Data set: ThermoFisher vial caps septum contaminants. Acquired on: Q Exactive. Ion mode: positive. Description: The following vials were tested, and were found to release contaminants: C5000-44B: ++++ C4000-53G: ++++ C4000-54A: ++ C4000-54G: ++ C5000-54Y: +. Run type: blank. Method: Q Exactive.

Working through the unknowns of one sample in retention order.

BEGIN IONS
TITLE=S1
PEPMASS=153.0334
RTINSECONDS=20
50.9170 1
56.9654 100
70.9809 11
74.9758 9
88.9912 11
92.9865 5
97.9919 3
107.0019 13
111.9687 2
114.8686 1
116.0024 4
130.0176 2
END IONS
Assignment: Reads as inorganic or metal-containing ion. Estimated probability 0.80.

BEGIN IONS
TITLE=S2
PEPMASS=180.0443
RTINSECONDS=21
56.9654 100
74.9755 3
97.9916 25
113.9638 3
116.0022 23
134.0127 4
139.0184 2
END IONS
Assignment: Likely calcium adduct ion: CaC6H10N3O+. Estimated probability 0.90.

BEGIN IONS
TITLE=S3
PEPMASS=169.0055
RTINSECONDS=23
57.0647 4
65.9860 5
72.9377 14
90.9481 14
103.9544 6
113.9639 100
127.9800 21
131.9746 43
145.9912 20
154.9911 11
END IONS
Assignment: Reads as inorganic or metal-containing ion. Estimated probability 0.80.

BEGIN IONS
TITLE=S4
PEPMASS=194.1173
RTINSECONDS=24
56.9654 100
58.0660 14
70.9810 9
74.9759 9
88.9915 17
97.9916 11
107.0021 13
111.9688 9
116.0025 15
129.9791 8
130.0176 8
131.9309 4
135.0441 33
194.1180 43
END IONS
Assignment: Ion formula C11H16NO2+; adduct and structure open. This scan alone may not settle the call. Some main peaks are unassigned, so the spectrum may be mixed.

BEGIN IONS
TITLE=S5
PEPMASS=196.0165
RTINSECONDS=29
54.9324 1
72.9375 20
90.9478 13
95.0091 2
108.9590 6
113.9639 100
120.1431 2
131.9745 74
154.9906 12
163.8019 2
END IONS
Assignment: Reads as inorganic or metal-containing ion. Estimated probability 0.80.

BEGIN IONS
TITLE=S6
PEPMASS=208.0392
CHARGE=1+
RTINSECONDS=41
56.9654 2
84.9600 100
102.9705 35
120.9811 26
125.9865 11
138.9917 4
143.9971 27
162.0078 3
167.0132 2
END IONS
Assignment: Likely calcium adduct ion: CaC7H10N3O2+. Estimated probability 0.80.

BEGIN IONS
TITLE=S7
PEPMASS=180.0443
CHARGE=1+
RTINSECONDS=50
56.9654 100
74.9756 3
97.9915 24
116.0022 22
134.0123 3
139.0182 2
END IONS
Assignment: Likely calcium adduct ion: CaC6H10N3O+. Estimated probability 0.90.

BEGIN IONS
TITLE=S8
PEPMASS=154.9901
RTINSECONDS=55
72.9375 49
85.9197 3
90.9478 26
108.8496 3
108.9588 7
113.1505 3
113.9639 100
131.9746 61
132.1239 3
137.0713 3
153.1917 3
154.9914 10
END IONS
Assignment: Reads as inorganic or metal-containing ion. Estimated probability 0.80.
